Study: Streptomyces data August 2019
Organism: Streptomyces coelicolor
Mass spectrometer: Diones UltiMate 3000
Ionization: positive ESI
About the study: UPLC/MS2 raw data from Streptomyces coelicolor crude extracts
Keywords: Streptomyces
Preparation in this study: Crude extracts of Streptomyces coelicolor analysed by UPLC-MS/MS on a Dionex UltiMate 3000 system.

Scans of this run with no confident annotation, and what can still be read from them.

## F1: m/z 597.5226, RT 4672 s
strong (>30%): 115.087 [C5H11N2O+]
medium (5-30%): 70.066 [C4H8N+] 351.300 [C21H39N2O2+] 116.071 [C5H10NO2+] 337.284 [C20H37N2O2+] 369.311 [C21H41N2O3+]
weak (<5%): 352.285 [C21H38NO3+] 355.295 [C20H39N2O3+] 333.290 319.274 [C20H35N2O+] 133.097 [C5H13N2O2+]
-> Ion C35H69N2O5+, likely [M+H]+ of C35H68N2O5; structure open. Likely class: Carboxylic acids and derivatives.
Chance of each structure for C35H68N2O5 [M+H]+: 0.10 CCCCCCCCCCCCC(CC(=O)NC(CCCN)C(=O)O)OC(=O)CCCCCCCCCCCC(C)C (in silico) | 0.05 CC(C)CCCCCCCCCCCC(=O)OC(CCCCCCCCCC(C)C)CC(=O)NC(CCCN)C(=O)O (in silico) | 0.03 CCCCCCCCCCCCCCC(=O)OC(CCCCCCC)CCCCCCC(=O)NC(CCCN)C(=O)O | 0.03 5-amino-2-(9-undecanoyloxynonadecanoylamino)pentanoic acid, CCCCCCCCCCC(=O)OC(CCCCCCCCCC)CCCCCCCC(=O)NC(CCCN)C(=O)O | 0.79 other

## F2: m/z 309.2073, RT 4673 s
strong (>30%): 57.071 [C4H9+]
medium (5-30%): 179.107 [C11H15O2+]
-> Ion C18H29O4+, likely [M+H]+ of C18H28O4; structure open.

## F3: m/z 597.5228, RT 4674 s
strong (>30%): 115.087 [C5H11N2O+] 70.066 [C4H8N+]
medium (5-30%): 116.071 [C5H10NO2+] 337.285 [C20H37N2O2+] 351.301 [C21H39N2O2+]
weak (<5%): 319.273 352.283
-> Ion C35H69N2O5+, likely [M+H]+ of C35H68N2O5; structure open. Likely class: Carboxylic acids and derivatives.
Chance of each structure for C35H68N2O5 [M+H]+: 0.10 CCCCCCCCCCCCC(CC(=O)NC(CCCN)C(=O)O)OC(=O)CCCCCCCCCCCC(C)C (in silico) | 0.05 CC(C)CCCCCCCCCCCC(=O)OC(CCCCCCCCCC(C)C)CC(=O)NC(CCCN)C(=O)O (in silico) | 0.03 CCCCCCCCCCCCCCC(=O)OC(CCCCCCC)CCCCCCC(=O)NC(CCCN)C(=O)O | 0.03 5-amino-2-(9-undecanoyloxynonadecanoylamino)pentanoic acid, CCCCCCCCCCC(=O)OC(CCCCCCCCCC)CCCCCCCC(=O)NC(CCCN)C(=O)O | 0.79 other

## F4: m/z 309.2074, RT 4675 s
strong (>30%): 57.071 [C4H9+]
medium (5-30%): 179.107 [C11H15O2+]
weak (<5%): 219.155
-> Ion C18H29O4+, likely [M+H]+ of C18H28O4; structure open. This scan alone may not settle the call.

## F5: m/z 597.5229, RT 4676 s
strong (>30%): 115.087 [C5H11N2O+] 70.066 [C4H8N+]
medium (5-30%): 351.300 116.071 [C5H10NO2+] 369.309 337.286 [C20H37N2O2+] 333.290
weak (<5%): 352.285 [C21H38NO3+] 338.269 [C20H36NO3+] 133.097 [C5H13N2O2+]
-> Ion C35H69N2O5+, likely [M+H]+ of C35H68N2O5; structure open. Likely class: Carboxylic acids and derivatives.
Chance of each structure for C35H68N2O5 [M+H]+: 0.10 CCCCCCCCCCCCC(CC(=O)NC(CCCN)C(=O)O)OC(=O)CCCCCCCCCCCC(C)C (in silico) | 0.05 CC(C)CCCCCCCCCCCC(=O)OC(CCCCCCCCCC(C)C)CC(=O)NC(CCCN)C(=O)O (in silico) | 0.03 CCCCCCCCCCCCCCC(=O)OC(CCCCCCC)CCCCCCC(=O)NC(CCCN)C(=O)O | 0.03 5-amino-2-(9-undecanoyloxynonadecanoylamino)pentanoic acid, CCCCCCCCCCC(=O)OC(CCCCCCCCCC)CCCCCCCC(=O)NC(CCCN)C(=O)O | 0.79 other

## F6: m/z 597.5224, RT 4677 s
strong (>30%): 115.087 [C5H11N2O+] 70.066 [C4H8N+]
medium (5-30%): 351.301 [C21H39N2O2+] 116.071 [C5H10NO2+] 369.310 352.284 [C21H38NO3+] 333.289
weak (<5%): 133.097 [C5H13N2O2+]
-> Ion C35H69N2O5+, likely [M+H]+ of C35H68N2O5; structure open. Likely class: Carboxylic acids and derivatives.
Chance of each structure for C35H68N2O5 [M+H]+: 0.10 CCCCCCCCCCCCC(CC(=O)NC(CCCN)C(=O)O)OC(=O)CCCCCCCCCCCC(C)C (in silico) | 0.05 CC(C)CCCCCCCCCCCC(=O)OC(CCCCCCCCCC(C)C)CC(=O)NC(CCCN)C(=O)O (in silico) | 0.03 CCCCCCCCCCCCCCC(=O)OC(CCCCCCC)CCCCCCC(=O)NC(CCCN)C(=O)O | 0.03 5-amino-2-(9-undecanoyloxynonadecanoylamino)pentanoic acid, CCCCCCCCCCC(=O)OC(CCCCCCCCCC)CCCCCCCC(=O)NC(CCCN)C(=O)O | 0.79 other

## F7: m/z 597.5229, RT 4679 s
strong (>30%): 115.087 [C5H11N2O+] 70.066 [C4H8N+]
medium (5-30%): 351.301 [C21H39N2O2+] 116.071 [C5H10NO2+] 352.284 [C21H38NO3+] 369.310 333.291
weak (<5%): 159.077 [C6H11N2O3+]
-> Ion C35H69N2O5+, likely [M+H]+ of C35H68N2O5; structure open.
Chance of each structure for C35H68N2O5 [M+H]+: 0.10 CCCCCCCCCCCCC(CC(=O)NC(CCCN)C(=O)O)OC(=O)CCCCCCCCCCCC(C)C (in silico) | 0.05 CC(C)CCCCCCCCCCCC(=O)OC(CCCCCCCCCC(C)C)CC(=O)NC(CCCN)C(=O)O (in silico) | 0.03 CCCCCCCCCCCCCCC(=O)OC(CCCCCCC)CCCCCCC(=O)NC(CCCN)C(=O)O | 0.03 5-amino-2-(9-undecanoyloxynonadecanoylamino)pentanoic acid, CCCCCCCCCCC(=O)OC(CCCCCCCCCC)CCCCCCCC(=O)NC(CCCN)C(=O)O | 0.79 other

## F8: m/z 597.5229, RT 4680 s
strong (>30%): 115.087 [C5H11N2O+] 70.066 [C4H8N+]
medium (5-30%): 351.301 [C21H39N2O2+] 116.071 [C5H10NO2+] 369.312 [C21H41N2O3+] 333.288 352.284
weak (<5%): 337.284 [C20H37N2O2+] 133.097 [C5H13N2O2+]
-> Ion C35H69N2O5+, likely [M+H]+ of C35H68N2O5; structure open.
Chance of each structure for C35H68N2O5 [M+H]+: 0.10 CCCCCCCCCCCCC(CC(=O)NC(CCCN)C(=O)O)OC(=O)CCCCCCCCCCCC(C)C (in silico) | 0.05 CC(C)CCCCCCCCCCCC(=O)OC(CCCCCCCCCC(C)C)CC(=O)NC(CCCN)C(=O)O (in silico) | 0.03 CCCCCCCCCCCCCCC(=O)OC(CCCCCCC)CCCCCCC(=O)NC(CCCN)C(=O)O | 0.03 5-amino-2-(9-undecanoyloxynonadecanoylamino)pentanoic acid, CCCCCCCCCCC(=O)OC(CCCCCCCCCC)CCCCCCCC(=O)NC(CCCN)C(=O)O | 0.79 other

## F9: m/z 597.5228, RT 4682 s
strong (>30%): 115.087 [C5H11N2O+] 70.066 [C4H8N+]
medium (5-30%): 351.300 [C21H39N2O2+] 352.284 [C21H38NO3+] 116.071 [C5H10NO2+] 333.288 369.310
weak (<5%): 133.097 [C5H13N2O2+]
-> Ion C35H69N2O5+, likely [M+H]+ of C35H68N2O5; structure open.
Chance of each structure for C35H68N2O5 [M+H]+: 0.10 CCCCCCCCCCCCC(CC(=O)NC(CCCN)C(=O)O)OC(=O)CCCCCCCCCCCC(C)C (in silico) | 0.05 CC(C)CCCCCCCCCCCC(=O)OC(CCCCCCCCCC(C)C)CC(=O)NC(CCCN)C(=O)O (in silico) | 0.03 CCCCCCCCCCCCCCC(=O)OC(CCCCCCC)CCCCCCC(=O)NC(CCCN)C(=O)O | 0.03 5-amino-2-(9-undecanoyloxynonadecanoylamino)pentanoic acid, CCCCCCCCCCC(=O)OC(CCCCCCCCCC)CCCCCCCC(=O)NC(CCCN)C(=O)O | 0.79 other

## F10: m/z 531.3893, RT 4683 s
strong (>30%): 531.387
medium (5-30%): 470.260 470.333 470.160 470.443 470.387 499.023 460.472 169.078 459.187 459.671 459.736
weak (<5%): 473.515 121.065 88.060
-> Best ion formula, uncertain: C27H56NaO8+. This ion alone may not settle the call.

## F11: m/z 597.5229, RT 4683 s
strong (>30%): 115.087 [C5H11N2O+] 70.066 [C4H8N+]
medium (5-30%): 351.301 [C21H39N2O2+] 333.290 116.071 [C5H10NO2+] 343.296 [C19H39N2O3+] 237.220
weak (<5%): 420.824 420.767 57.071 95.086 [C7H11+] 89.060 141.066 [C6H9N2O2+]
-> Tentatively 5-amino-2-(9-undecanoyloxynonadecanoylamino)pentanoic acid, CCCCCCCCCCC(=O)OC(CCCCCCCCCC)CCCCCCCC(=O)NC(CCCN)C(=O)O or a related isomer (C35H68N2O5, [M+H]+). Likely class: Carboxylic acids and derivatives.

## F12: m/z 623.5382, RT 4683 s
strong (>30%): 115.087 [C5H11N2O+]
medium (5-30%): 70.066 [C4H8N+] 363.300 [C22H39N2O2+] 116.071 [C5H10NO2+] 381.311 [C22H41N2O3+] 272.075
weak (<5%): 216.124 [C10H18NO4+]
-> Ion C37H71N2O5+, likely [M+H]+ of C37H70N2O5; structure open. Likely class: Carboxylic acids and derivatives.
Chance of each structure for C37H70N2O5 [M+H]+: 0.16 CCCCCCCC=CC(CCCCCCC(=O)NC(CCCN)C(=O)O)OC(=O)CCCCCCCCCCCCCC | 0.06 CCCCCCC=CCCCCCCCC(=O)OC(CCCCCCCC)CCCCCCC(=O)NC(CCCN)C(=O)O | 0.05 CCCCCCCCC=CCCCC(CCCCCCCC(=O)NC(CCCN)C(=O)O)OC(=O)CCCCCCCCC | 0.73 other

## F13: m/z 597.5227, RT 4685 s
strong (>30%): 115.087 [C5H11N2O+] 70.066 [C4H8N+]
medium (5-30%): 369.311 [C21H41N2O3+] 351.301 [C21H39N2O2+] 352.284 91.884 116.071 [C5H10NO2+] 237.222 [C16H29O+]
weak (<5%): 333.292 466.870 430.176
-> Tentatively 5-amino-2-(9-undecanoyloxynonadecanoylamino)pentanoic acid, CCCCCCCCCCC(=O)OC(CCCCCCCCCC)CCCCCCCC(=O)NC(CCCN)C(=O)O or a related isomer (C35H68N2O5, [M+H]+).

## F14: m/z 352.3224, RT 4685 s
strong (>30%): 95.086 [C7H11+] 81.071 [C6H9+] 109.102 [C8H13+] 335.295 [C22H39O2+ (loss of NH3)] 57.071 [C4H9+] 123.117 [C9H15+] 67.055 [C5H7+] 127.112 [C8H15O+]
medium (5-30%): 83.086 [C6H11+] 137.132 [C10H17+] 97.102 [C7H13+] 317.283 69.071 [C5H9+] 193.159 [C13H21O+] 209.190 [C14H25O+] 121.101 [C9H13+] 175.148 [C13H19+] 111.117 [C8H15+] 133.101 [C10H13+] 261.080 55.055 311.124
-> Ion C22H42NO2+, likely [M+NH4]+ of C22H38O2; structure open.

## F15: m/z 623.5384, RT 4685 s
strong (>30%): 115.087 [C5H11N2O+] 70.066 [C4H8N+]
medium (5-30%): 363.300 [C22H39N2O2+] 116.071 [C5H10NO2+] 381.310 364.284 142.872
weak (<5%): 332.011
-> Ion C37H71N2O5+, likely [M+H]+ of C37H70N2O5; structure open. Likely class: Carboxylic acids and derivatives.
Chance of each structure for C37H70N2O5 [M+H]+: 0.16 CCCCCCCC=CC(CCCCCCC(=O)NC(CCCN)C(=O)O)OC(=O)CCCCCCCCCCCCCC | 0.06 CCCCCCC=CCCCCCCCC(=O)OC(CCCCCCCC)CCCCCCC(=O)NC(CCCN)C(=O)O | 0.05 CCCCCCCCC=CCCCC(CCCCCCCC(=O)NC(CCCN)C(=O)O)OC(=O)CCCCCCCCC | 0.73 other

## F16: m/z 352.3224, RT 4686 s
strong (>30%): 95.086 [C7H11+] 81.071 [C6H9+] 109.102 [C8H13+] 335.294 123.117 [C9H15+] 67.055 [C5H7+] 57.071 [C4H9+] 127.112 [C8H15O+]
medium (5-30%): 137.133 [C10H17+] 83.086 [C6H11+] 97.102 [C7H13+] 317.283 [C22H37O+ (loss of H2O + NH3)] 69.071 [C5H9+] 175.148 [C13H19+] 209.190 [C14H25O+] 121.101 [C9H13+] 149.132 [C11H17+] 193.158 [C13H21O+] 155.143 [C10H19O+] 107.086 [C8H11+] 135.116 [C10H15+] 93.071 [C7H9+]
-> A weak lead: FA 22:3, C22H38O2, [M+NH4]+.

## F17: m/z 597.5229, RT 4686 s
strong (>30%): 115.087 [C5H11N2O+] 70.066 [C4H8N+]
medium (5-30%): 351.301 [C21H39N2O2+] 116.071 [C5H10NO2+] 352.284 [C21H38NO3+]
weak (<5%): 274.833
-> Tentatively 5-amino-2-(9-undecanoyloxynonadecanoylamino)pentanoic acid, CCCCCCCCCCC(=O)OC(CCCCCCCCCC)CCCCCCCC(=O)NC(CCCN)C(=O)O or a related isomer (C35H68N2O5, [M+H]+). Likely class: Carboxylic acids and derivatives.

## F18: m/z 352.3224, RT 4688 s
strong (>30%): 95.086 [C7H11+] 81.071 [C6H9+] 109.102 [C8H13+] 123.117 [C9H15+] 67.055 [C5H7+] 335.295 [C22H39O2+ (loss of NH3)] 57.071 [C4H9+] 127.112 [C8H15O+]
medium (5-30%): 83.086 [C6H11+] 137.132 [C10H17+] 69.071 [C5H9+] 97.102 [C7H13+] 209.190 [C14H25O+] 121.101 [C9H13+] 317.284 [C22H37O+ (loss of H2O + NH3)] 193.159 [C13H21O+] 265.215 107.086 [C8H11+] 175.149 [C13H19+] 111.118 [C8H15+] 71.086 [C5H11+] 135.117 [C10H15+]
-> A weak lead: FA 22:3, C22H38O2, [M+NH4]+.

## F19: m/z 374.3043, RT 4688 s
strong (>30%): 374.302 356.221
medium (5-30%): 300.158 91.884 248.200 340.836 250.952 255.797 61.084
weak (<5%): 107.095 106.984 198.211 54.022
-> The ion is C22H41NNaO2+. This ion alone may not settle the call.

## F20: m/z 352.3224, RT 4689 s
strong (>30%): 95.086 [C7H11+] 81.071 [C6H9+] 109.102 [C8H13+] 335.294 [C22H39O2+ (loss of NH3)] 123.117 [C9H15+] 67.055 [C5H7+] 57.071 [C4H9+]
medium (5-30%): 127.112 [C8H15O+] 141.128 [C9H17O+] 137.133 [C10H17+] 97.102 [C7H13+] 69.071 [C5H9+] 83.086 [C6H11+] 317.284 [C22H37O+ (loss of H2O + NH3)] 121.101 [C9H13+] 55.055 [C4H7+] 133.101 [C10H13+] 161.132 [C12H17+] 71.086 [C5H11+] 135.117 [C10H15+] 111.117 [C8H15+] 175.148 [C13H19+]
-> A weak lead: FA 22:3, C22H38O2, [M+NH4]+.

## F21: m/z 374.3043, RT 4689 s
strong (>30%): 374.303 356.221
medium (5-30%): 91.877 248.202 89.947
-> The ion is C22H41NNaO2+. This ion alone may not settle the call.

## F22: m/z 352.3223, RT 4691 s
strong (>30%): 95.086 [C7H11+] 81.071 [C6H9+] 109.102 [C8H13+] 335.294 [C22H39O2+ (loss of NH3)] 67.055 [C5H7+] 123.117 [C9H15+] 141.127 [C9H17O+]
medium (5-30%): 69.071 [C5H9+] 71.086 [C5H11+] 57.071 [C4H9+] 83.086 [C6H11+] 137.132 [C10H17+] 97.102 [C7H13+] 161.132 [C12H17+] 317.283 [C22H37O+ (loss of H2O + NH3)] 151.148 [C11H19+] 121.101 [C9H13+] 55.055 [C4H7+] 179.143 [C12H19O+] 135.117 [C10H15+] 111.117 [C8H15+] 119.086 [C9H11+]
-> A weak lead: FA 22:3, C22H38O2, [M+NH4]+.
